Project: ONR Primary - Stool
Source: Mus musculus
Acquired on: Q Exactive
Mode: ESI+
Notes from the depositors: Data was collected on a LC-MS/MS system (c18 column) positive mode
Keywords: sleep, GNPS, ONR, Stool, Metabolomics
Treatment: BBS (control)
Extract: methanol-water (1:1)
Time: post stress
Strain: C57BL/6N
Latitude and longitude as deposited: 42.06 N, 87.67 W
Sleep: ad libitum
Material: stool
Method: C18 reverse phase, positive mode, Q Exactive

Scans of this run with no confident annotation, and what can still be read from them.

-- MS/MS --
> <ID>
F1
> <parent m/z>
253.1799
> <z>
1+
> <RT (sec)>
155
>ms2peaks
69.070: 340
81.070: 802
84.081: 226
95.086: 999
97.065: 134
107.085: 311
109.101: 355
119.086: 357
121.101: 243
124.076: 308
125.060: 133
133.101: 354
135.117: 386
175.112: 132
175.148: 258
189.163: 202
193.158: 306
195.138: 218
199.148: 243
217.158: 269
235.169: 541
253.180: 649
Neutral losses: H2O to 235.169, 2 H2O to 217.158, 3 H2O to 199.148, C2H4O2 to 193.158. Fragments with one fitting formula: 135.117 C10H15+, 133.101 C10H13+, 125.060 C7H9O2+, 121.101 C9H13+, 119.086 C9H11+, 109.101 C8H13+, 107.085 C8H11+, 97.065 C6H9O+, 95.086 C7H11+, 81.070 C6H9+, 69.070 C5H9+. No confident formula. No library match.

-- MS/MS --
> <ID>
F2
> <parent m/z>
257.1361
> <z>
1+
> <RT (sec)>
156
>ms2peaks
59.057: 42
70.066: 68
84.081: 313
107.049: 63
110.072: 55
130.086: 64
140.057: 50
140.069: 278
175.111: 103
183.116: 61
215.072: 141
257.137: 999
Best ion formula, uncertain: C16H18NO2+. What was isolated is the M+1 isotope of that ion.

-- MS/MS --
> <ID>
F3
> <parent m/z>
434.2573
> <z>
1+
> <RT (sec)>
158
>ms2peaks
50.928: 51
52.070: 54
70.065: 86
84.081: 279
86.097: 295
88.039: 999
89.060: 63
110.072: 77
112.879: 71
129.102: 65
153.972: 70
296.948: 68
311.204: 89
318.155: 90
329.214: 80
Fragments with one fitting formula: 129.102 C6H13N2O+, 89.060 C4H9O2+, 88.039 C3H6NO2+, 86.097 C5H12N+, 84.081 C5H10N+, 70.065 C4H8N+. Often a marker: 86.097 (leucine or isoleucine immonium), 84.081 (lysine or pipecolate immonium); isomers are possible. Ranked ion formulas (unconfirmed): C21H40NO6S+ (71% of fragment height). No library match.

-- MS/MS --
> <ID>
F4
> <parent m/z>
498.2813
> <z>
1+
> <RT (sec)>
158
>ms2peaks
54.913: 20
70.066: 39 C4H8N+
72.081: 27 C4H10N+
84.081: 31 C5H10N+
86.096: 31 C5H12N+
92.942: 23
95.061: 40 C5H7N2+
103.035: 21
110.041: 25
110.071: 290 C5H8N3+
112.087: 29 C5H10N3+
115.029: 22
116.070: 39 C5H10NO2+
156.077: 269 C6H10N3O2+
452.275: 125 C23H38N3O6+ (loss of CH2O2)
498.281: 999 precursor
Best ion formula, uncertain: C24H40N3O8+. Class: Carboxylic acids and derivatives. This scan alone may not settle the call. (p = 0.72)

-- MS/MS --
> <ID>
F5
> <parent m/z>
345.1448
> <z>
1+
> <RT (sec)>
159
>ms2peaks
55.055: 53 C4H7+
70.066: 126 C4H8N+
72.081: 61 C4H10N+
81.070: 49 C6H9+
84.081: 225 C5H10N+
86.097: 273 C5H12N+
118.086: 56 C5H12NO2+
122.060: 88 C7H8NO+
136.906: 56
140.071: 270 C7H10NO2+
150.094: 59
172.040: 133 C10H6NO2+
177.935: 59
204.065: 999 C11H10NO3+
206.082: 114
214.018: 54
284.940: 70
289.177: 64
345.146: 124 precursor
Best ion formula, uncertain: C18H21N2O5+. Another ion of the same compound would help confirm this. (p = 0.53)

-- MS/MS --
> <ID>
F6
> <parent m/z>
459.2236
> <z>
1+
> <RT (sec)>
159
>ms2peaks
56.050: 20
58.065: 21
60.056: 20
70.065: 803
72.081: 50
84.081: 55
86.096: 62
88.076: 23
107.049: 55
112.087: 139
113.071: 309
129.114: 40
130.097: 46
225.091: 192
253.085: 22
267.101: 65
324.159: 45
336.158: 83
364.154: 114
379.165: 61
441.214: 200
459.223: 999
Neutral losses: H2O to 441.214. Ranked ion formulas (unconfirmed): C23H31N4O6+ (100% of fragment height). Top candidate: [M+H]+ of C23H30N4O6. If C23H31N4O6+: assigned ions: 441.214 C23H29N4O5+, 379.165 C22H23N2O4+, 364.154 C22H22NO4+, 336.158 C21H22NO3+, 324.159 C20H22NO3+, 267.101 C17H15O3+, 225.091 C15H13O2+, 130.097 C5H12N3O+, 129.114 C5H13N4+, 113.071 C5H9N2O+, 112.087 C5H10N3+, 107.049 C7H7O+, 86.096 C5H12N+, 84.081 C5H10N+, 72.081 C4H10N+, 70.065 C4H8N+. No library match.

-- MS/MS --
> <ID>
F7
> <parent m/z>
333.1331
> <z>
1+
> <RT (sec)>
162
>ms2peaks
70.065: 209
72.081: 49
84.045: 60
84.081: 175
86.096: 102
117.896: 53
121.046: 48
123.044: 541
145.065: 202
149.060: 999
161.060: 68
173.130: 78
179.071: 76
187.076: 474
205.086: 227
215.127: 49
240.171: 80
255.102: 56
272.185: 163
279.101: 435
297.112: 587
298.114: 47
Neutral losses: 2 H2O to 297.112, 3 H2O to 279.101, C6H10O4 to 187.076. Fragments with one fitting formula: 123.044 C7H7O2+, 86.096 C5H12N+, 84.081 C5H10N+, 84.045 C4H6NO+, 70.065 C4H8N+. Often a marker: 84.081 (lysine or pipecolate immonium), 70.065 (proline immonium); isomers are possible. No confident formula. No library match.

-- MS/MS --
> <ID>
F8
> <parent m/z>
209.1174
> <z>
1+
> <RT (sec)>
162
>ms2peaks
67.055: 94 C5H7+
79.054: 74 C6H7+
81.070: 90 C6H9+
84.081: 86
91.054: 83 C7H7+
105.070: 73 C8H9+
107.049: 67 C7H7O+
107.085: 100 C8H11+
119.085: 108 C9H11+ (loss of C3H6O3)
121.101: 433 C9H13+ (loss of C3H4O3)
124.076: 99
131.086: 450 C10H11+ (loss of C2H6O3)
135.117: 376 C10H15+ (loss of C2H2O3)
145.101: 719 C11H13+ (loss of CH2O2 + H2O)
147.080: 78 C10H11O+ (loss of C2H6O2)
149.060: 208 C9H9O2+ (loss of C3H8O)
149.096: 999 C10H13O+ (loss of C2H4O2)
163.112: 688 C11H15O+ (loss of CH2O2)
167.070: 73 C9H11O3+ (loss of C3H6)
167.107: 119 C10H15O2+ (loss of C2H2O)
191.106: 641 C12H15O2+ (loss of H2O)
209.117: 708 precursor
Tentatively 12-hydroxyjasmonic acid, O=C(O)CC1CCC(=O)C1CC=CCCO or a related isomer (C12H18O4, [M+H-H2O]+). (p = 0.63).
Ranked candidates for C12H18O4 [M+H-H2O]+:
12-hydroxyjasmonic acid, O=C(O)CC1CCC(=O)C1CC=CCCO (0.22)
4'-hydroxyjasmonic acid, CC(O)C=CCC1C(=O)CCC1CC(=O)O (0.06)
something else (0.72)
